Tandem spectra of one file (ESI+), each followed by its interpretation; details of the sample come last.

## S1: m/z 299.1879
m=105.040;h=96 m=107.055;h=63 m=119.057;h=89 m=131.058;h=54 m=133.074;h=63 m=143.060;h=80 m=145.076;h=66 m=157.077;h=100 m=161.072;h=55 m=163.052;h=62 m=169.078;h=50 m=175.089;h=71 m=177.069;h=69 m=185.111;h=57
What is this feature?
Unknown. Retention 376 s.

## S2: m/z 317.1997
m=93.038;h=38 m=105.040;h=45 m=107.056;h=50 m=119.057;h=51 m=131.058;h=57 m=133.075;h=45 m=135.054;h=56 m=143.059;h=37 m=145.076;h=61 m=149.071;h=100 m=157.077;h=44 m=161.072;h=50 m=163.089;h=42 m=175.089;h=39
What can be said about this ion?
No annotation. Retention 378 s.

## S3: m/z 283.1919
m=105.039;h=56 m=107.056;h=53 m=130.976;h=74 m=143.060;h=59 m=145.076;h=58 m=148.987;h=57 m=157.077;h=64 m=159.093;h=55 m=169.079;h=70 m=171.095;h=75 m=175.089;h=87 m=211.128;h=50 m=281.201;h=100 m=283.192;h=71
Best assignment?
No annotation. Retention 391 s.

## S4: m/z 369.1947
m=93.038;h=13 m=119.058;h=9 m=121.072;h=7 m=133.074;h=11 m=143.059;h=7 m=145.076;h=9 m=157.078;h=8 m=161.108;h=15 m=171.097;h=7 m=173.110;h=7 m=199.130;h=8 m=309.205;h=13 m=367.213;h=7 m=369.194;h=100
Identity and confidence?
By mass alone: 161.108 C10H13N2+. Retention 377 s.

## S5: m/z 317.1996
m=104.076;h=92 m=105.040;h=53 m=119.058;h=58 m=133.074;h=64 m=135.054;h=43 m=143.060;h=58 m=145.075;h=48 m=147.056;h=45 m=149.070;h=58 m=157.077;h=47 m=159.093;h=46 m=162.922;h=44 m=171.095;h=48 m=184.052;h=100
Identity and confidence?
No confident match or formula. Retention 380 s.

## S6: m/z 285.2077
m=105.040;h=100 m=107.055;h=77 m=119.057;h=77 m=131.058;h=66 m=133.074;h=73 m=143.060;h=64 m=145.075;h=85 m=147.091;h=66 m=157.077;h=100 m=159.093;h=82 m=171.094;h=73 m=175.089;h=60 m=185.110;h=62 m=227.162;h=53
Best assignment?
Unassigned. Retention 370 s.

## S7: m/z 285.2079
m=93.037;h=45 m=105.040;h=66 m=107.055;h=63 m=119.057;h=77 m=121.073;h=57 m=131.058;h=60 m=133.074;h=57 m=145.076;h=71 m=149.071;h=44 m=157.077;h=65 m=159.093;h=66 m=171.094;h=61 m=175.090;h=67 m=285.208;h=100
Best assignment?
No confident match or formula. Retention 385 s.

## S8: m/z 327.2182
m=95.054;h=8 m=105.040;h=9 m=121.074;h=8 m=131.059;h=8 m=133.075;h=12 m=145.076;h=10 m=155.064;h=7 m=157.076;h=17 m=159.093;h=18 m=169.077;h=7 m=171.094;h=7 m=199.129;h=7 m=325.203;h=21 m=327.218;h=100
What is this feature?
By mass alone: 169.077 C11H9N2+. Retention 370 s.

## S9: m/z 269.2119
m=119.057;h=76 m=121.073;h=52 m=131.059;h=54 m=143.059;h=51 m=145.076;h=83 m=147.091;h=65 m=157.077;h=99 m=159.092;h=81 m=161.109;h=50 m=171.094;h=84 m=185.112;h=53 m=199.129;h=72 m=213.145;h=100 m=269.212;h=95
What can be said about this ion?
No annotation. Retention 380 s.

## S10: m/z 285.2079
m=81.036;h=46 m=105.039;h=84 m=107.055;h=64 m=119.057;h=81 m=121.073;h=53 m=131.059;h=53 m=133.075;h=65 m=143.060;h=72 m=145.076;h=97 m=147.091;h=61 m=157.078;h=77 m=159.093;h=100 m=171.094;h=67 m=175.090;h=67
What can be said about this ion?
Unknown. Retention 372 s.

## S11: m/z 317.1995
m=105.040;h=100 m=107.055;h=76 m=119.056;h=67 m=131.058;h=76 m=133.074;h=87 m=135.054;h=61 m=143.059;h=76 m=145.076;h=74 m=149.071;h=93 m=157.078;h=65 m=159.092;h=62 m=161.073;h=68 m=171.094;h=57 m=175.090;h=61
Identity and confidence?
Unassigned. Retention 377 s.

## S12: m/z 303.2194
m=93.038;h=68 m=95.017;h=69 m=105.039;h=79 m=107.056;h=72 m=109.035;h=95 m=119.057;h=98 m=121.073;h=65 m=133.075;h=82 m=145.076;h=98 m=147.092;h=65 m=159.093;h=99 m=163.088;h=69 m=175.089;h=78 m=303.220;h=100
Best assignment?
Unassigned. Retention 384 s.

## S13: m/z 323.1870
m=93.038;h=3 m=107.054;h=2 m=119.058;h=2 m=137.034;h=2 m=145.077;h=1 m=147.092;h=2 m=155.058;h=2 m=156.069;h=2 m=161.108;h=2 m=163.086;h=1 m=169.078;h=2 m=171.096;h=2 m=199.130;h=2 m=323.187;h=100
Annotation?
No confident match or formula. Retention 388 s.

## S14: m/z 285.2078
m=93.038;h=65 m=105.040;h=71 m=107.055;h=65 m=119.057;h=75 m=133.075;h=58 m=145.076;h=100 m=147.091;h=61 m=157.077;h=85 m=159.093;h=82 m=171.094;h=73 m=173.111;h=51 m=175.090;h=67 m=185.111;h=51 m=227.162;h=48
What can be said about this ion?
No annotation. Retention 369 s.

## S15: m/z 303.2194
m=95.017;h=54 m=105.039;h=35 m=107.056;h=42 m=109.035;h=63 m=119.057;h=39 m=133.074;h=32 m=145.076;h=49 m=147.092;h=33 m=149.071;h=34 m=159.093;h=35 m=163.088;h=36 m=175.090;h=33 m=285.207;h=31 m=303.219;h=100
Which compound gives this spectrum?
Losses from the precursor: H2O to 285.207. Retention 383 s.

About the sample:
Source: Sarcophyton trocheliophorum
Acquired on: maXis
Method: C18 reverse phase, ESI positive, maXis
Latitude and longitude as deposited: 7.54 N, 134.47 E
Setting: West Channel
Material: soft coral crude extract
Extract: dichloromethane-methanol (1:1)
Study: Sarcophyton coral samples from Palau
